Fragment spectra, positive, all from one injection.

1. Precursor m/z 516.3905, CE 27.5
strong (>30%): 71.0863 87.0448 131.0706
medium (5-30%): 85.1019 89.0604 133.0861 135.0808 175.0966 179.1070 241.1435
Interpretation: Tentative composition C28H54NO7+. Estimated probability 0.68. RT 200 s.
Fragment ions: 241.1435 C13H21O4+; 179.1070 C11H15O2+; 175.0966 C8H15O4+; 135.0808 C9H11O+; 131.0706 C6H11O3+; 87.0448 C4H7O2+; 85.1019 C6H13+; 71.0863 C5H11+

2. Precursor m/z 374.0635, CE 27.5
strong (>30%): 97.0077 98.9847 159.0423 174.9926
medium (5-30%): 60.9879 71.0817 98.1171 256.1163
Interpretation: Likely inorganic or metal-containing ion. This scan alone may not settle the call. Estimated probability 0.78. The spectrum may be mixed. RT 201 s.

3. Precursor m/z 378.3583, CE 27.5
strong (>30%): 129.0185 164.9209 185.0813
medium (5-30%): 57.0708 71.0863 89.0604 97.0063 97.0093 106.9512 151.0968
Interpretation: Tentative composition C21H48NO4+. The spectrum may be mixed. RT 202 s.

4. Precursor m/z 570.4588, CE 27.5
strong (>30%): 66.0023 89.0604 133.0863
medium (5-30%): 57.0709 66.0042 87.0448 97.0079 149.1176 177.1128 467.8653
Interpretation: C29H64NO9+; most likely C29H60O9 as [M+NH4]+. No structure assigned. Likely class: Organooxygen compounds. This scan alone may not settle the call. Estimated probability 0.91. RT 203 s.
Fragment ions: 177.1128 C8H17O4+; 149.1176 C7H17O3+; 133.0863 C6H13O3+; 89.0604 C4H9O2+; 87.0448 C4H7O2+; 57.0709 C4H9+
Candidates for C29H60O9 [M+NH4]+, with the chance of each: CCCCCCCCCCCCCOCCOCCOCCOCCOCCOCCOCCOCCO: 0.43; CC(C)CCCCCCCCCCOCCOCCOCCOCCOCCOCCOCCOCCO: 0.06; other: 0.51

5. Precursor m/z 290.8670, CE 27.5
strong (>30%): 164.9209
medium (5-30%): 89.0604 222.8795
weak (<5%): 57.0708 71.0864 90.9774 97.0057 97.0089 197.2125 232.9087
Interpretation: Likely inorganic or metal-containing ion. Estimated probability 0.80. RT 204 s.

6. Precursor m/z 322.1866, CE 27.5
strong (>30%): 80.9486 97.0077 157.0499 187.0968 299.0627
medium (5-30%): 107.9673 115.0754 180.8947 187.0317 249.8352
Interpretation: Low-mass fragments fit 115.0754 C6H11O2+. RT 204 s.

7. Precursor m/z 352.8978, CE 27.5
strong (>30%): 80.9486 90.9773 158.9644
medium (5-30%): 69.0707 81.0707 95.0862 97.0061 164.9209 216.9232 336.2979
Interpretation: Likely inorganic or metal-containing ion. Estimated probability 0.80. RT 206 s.

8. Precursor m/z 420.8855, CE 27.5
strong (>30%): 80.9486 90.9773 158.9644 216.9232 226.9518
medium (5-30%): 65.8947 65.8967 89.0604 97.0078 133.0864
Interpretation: Likely inorganic or metal-containing ion. Estimated probability 0.80. RT 206 s.

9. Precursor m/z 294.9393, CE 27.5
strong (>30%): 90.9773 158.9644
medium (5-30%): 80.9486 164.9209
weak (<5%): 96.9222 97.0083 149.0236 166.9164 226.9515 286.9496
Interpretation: Likely inorganic or metal-containing ion. Estimated probability 0.80. RT 207 s.

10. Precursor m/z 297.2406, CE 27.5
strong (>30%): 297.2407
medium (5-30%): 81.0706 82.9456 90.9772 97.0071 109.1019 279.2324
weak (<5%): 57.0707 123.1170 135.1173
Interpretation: Composition C16H34NaO3+; not identified further. This ion alone may not settle the call. RT 207 s.

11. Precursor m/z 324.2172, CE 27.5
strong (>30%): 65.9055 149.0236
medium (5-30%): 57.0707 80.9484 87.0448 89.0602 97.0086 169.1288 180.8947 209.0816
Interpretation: Composition C18H30NO4+; not identified further. This scan alone may not settle the call. Some main peaks are unassigned, so the spectrum may be mixed. RT 208 s.

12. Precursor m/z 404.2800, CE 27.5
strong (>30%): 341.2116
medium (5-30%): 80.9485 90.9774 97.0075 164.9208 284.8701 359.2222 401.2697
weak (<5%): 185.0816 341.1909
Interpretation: Tentative composition C24H38NO4+. Estimated probability 0.83. RT 208 s.
Fragment ions: 359.2222 C22H31O4+; 341.2116 C22H29O3+

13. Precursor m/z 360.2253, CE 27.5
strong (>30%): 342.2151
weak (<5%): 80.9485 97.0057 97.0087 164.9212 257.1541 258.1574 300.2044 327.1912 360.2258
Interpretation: Composition C22H31O4+; not identified further. What was isolated is the M+1 isotope of that ion. RT 209 s.

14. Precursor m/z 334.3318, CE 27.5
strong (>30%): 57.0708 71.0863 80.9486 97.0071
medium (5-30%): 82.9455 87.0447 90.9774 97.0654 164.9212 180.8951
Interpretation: Low-mass fragments fit 97.0654 C6H9O+, 87.0447 C4H7O2+. RT 209 s.

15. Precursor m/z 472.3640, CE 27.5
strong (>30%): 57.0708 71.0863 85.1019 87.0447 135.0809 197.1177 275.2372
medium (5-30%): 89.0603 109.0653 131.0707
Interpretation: Tentative composition C26H50NO6+. The call may need more than this one scan. Estimated probability 0.62. RT 209 s.
Fragment ions: 197.1177 C11H17O3+; 135.0809 C9H11O+; 131.0707 C6H11O3+; 109.0653 C7H9O+; 87.0447 C4H7O2+; 85.1019 C6H13+; 71.0863 C5H11+; 57.0708 C4H9+

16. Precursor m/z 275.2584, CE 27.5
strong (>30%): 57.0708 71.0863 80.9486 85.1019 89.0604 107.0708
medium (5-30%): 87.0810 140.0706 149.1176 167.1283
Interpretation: Likely 2-(2-dodecoxyethoxy)ethanol, CCCCCCCCCCCCOCCOCCO or a close isomer (C16H34O3, [M+H]+). Likely class: Organooxygen compounds. Estimated probability 0.74. RT 210 s.
Fragment ions: 149.1176 C7H17O3+; 107.0708 C4H11O3+; 87.0810 C5H11O+; 85.1019 C6H13+; 71.0863 C5H11+; 57.0708 C4H9+
Candidates for C16H34O3 [M+H]+, with the chance of each: 2-(2-dodecoxyethoxy)ethanol, CCCCCCCCCCCCOCCOCCO: 0.74; other: 0.26

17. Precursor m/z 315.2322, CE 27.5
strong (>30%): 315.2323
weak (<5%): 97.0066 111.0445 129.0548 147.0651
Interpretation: Composition C21H31O2+; not identified further. This scan alone may not settle the call. RT 211 s.

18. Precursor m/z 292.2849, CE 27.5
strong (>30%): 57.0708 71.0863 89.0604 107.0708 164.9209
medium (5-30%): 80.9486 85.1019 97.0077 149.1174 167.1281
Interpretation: C16H38NO3+; most likely C16H34O3 as [M+NH4]+. No structure assigned. Likely class: Organooxygen compounds. Estimated probability 0.86. RT 211 s.
Fragment ions: 149.1174 C7H17O3+; 107.0708 C4H11O3+; 85.1019 C6H13+; 71.0863 C5H11+; 57.0708 C4H9+
Candidates for C16H34O3 [M+NH4]+, with the chance of each: 2-(2-dodecoxyethoxy)ethanol, CCCCCCCCCCCCOCCOCCO: 0.48; other: 0.52

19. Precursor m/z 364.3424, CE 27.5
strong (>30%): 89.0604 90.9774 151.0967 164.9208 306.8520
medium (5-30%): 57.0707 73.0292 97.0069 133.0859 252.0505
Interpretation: Tentative composition C20H46NO4+. Some main peaks are unassigned, so the spectrum may be mixed. The spectrum may be mixed. RT 212 s.

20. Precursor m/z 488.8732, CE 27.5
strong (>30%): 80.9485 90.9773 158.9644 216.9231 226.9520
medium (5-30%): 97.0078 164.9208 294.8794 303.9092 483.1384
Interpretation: Likely inorganic or metal-containing ion. Estimated probability 0.80. RT 213 s.

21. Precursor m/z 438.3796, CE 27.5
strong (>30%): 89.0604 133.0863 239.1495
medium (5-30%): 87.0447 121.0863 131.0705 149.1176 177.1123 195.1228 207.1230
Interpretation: C23H52NO6+; most likely C23H48O6 as [M+NH4]+. No structure assigned. Likely class: Organooxygen compounds. Estimated probability 0.85. RT 213 s.
Fragment ions: 239.1495 C10H23O6+; 207.1230 C9H19O5+; 195.1228 C8H19O5+; 149.1176 C7H17O3+; 131.0705 C6H11O3+; 121.0863 C5H13O3+; 87.0447 C4H7O2+
Candidates for C23H48O6 [M+NH4]+, with the chance of each: 2-[2-[2-[2-(2-tridecoxyethoxy)ethoxy]ethoxy]ethoxy]ethanol, CCCCCCCCCCCCCOCCOCCOCCOCCOCCO: 0.13; CCCCCCCCCCCC(C)OCCOCCOCCOCCOCCO (in silico): 0.08; CCCCCCCC(CCCCC)OCCOCCOCCOCCOCCO: 0.03; other: 0.76

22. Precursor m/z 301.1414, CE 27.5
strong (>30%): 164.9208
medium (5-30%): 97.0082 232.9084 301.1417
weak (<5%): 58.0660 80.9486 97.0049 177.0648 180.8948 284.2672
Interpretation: Composition C16H22NaO4+; not identified further. This ion alone may not settle the call. Some main peaks are unassigned, so the spectrum may be mixed. The spectrum may be mixed. RT 213 s.

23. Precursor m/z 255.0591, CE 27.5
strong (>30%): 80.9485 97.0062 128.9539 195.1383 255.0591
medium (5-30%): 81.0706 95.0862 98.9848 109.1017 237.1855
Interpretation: No confident match or formula. RT 215 s.

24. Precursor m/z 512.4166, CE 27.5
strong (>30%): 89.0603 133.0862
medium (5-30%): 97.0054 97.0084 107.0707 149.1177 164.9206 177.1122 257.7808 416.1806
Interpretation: C26H58NO8+; most likely C26H54O8 as [M+NH4]+. No structure assigned. Likely class: Organooxygen compounds. Estimated probability 0.89. RT 215 s.
Fragment ions: 177.1122 C8H17O4+; 149.1177 C7H17O3+; 133.0862 C6H13O3+; 107.0707 C4H11O3+; 89.0603 C4H9O2+
Candidates for C26H54O8 [M+NH4]+, with the chance of each: Dodecylheptaglycol, CCCCCCCCCCCCOCCOCCOCCOCCOCCOCCOCCO: 0.30; CCCCCCCCCCC(C)OCCOCCOCCOCCOCCOCCOCCO (in silico): 0.05; other: 0.65

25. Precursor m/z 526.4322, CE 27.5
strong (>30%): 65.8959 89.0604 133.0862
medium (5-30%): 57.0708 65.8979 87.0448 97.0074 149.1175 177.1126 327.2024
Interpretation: C27H60NO8+; most likely C27H56O8 as [M+NH4]+. No structure assigned. Likely class: Organooxygen compounds. Estimated probability 0.89. RT 216 s.
Fragment ions: 327.2024 C14H31O8+; 149.1175 C7H17O3+; 87.0448 C4H7O2+; 57.0708 C4H9+
Candidates for C27H56O8 [M+NH4]+, with the chance of each: CCCCCCCCCCCCCOCCOCCOCCOCCOCCOCCOCCO: 0.27; CC(C)CCCCCCCCCCOCCOCCOCCOCCOCCOCCOCCO: 0.07; CCCCCCCCCCCC(C)OCCOCCOCCOCCOCCOCCOCCO (in silico): 0.04; other: 0.62

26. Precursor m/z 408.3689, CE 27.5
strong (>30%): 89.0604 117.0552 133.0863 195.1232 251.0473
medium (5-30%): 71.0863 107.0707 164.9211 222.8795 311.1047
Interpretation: Tentative composition C22H50NO5+. Estimated probability 0.64. The spectrum may be mixed. RT 217 s.
Fragment ions: 195.1232 C8H19O5+; 117.0552 C5H9O3+; 107.0707 C4H11O3+; 71.0863 C5H11+
Candidates for C22H46O5 [M+NH4]+, with the chance of each: 2-[2-[2-(2-tetradecoxyethoxy)ethoxy]ethoxy]ethanol, CCCCCCCCCCCCCCOCCOCCOCCOCCO: 0.39; CCCCCCCCCCCCC(C)OCCOCCOCCOCCO (in silico): 0.03; other: 0.58

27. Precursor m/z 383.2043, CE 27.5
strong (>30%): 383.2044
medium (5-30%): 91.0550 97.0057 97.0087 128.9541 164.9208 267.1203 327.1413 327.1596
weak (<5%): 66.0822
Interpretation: Composition C18H32NaO7+; not identified further. RT 218 s.

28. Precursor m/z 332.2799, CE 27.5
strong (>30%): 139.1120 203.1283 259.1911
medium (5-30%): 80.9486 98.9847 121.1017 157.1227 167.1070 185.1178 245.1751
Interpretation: Likely Dibutyl sebacate, CCCCOC(=O)CCCCCCCCC(=O)OCCCC (C18H34O4, [M+NH4]+). Likely class: Fatty Acyls. Estimated probability 0.73. RT 219 s.
Fragment ions: 259.1911 C14H27O4+; 245.1751 C13H25O4+; 203.1283 C10H19O4+; 167.1070 C10H15O2+; 157.1227 C9H17O2+; 139.1120 C9H15O+; 121.1017 C9H13+
Candidates for C18H34O4 [M+NH4]+, with the chance of each: Dibutyl sebacate, CCCCOC(=O)CCCCCCCCC(=O)OCCCC: 0.73; 1-O-butyl 10-O-(2-methylpropyl) decanedioate, CCCCOC(=O)CCCCCCCCC(=O)OCC(C)C: 0.03; other: 0.24

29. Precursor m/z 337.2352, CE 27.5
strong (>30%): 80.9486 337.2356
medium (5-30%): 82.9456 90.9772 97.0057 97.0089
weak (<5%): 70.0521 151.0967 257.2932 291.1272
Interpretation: Composition C18H34NaO4+; not identified further. This ion alone may not settle the call. RT 219 s.

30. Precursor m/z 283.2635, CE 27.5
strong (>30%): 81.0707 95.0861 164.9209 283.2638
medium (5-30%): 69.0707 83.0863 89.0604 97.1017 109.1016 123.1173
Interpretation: C18H35O2+; most likely C18H34O2 as [M+H]+. No structure assigned. Estimated probability 0.92. The spectrum may be mixed. RT 220 s.
Fragment ions: 283.2638 precursor; 123.1173 C9H15+; 109.1016 C8H13+; 97.1017 C7H13+; 95.0861 C7H11+; 83.0863 C6H11+; 81.0707 C6H9+; 69.0707 C5H9+

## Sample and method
Acquired on: Thermo Q Exactive Orbitrap
Run type: blank
Method: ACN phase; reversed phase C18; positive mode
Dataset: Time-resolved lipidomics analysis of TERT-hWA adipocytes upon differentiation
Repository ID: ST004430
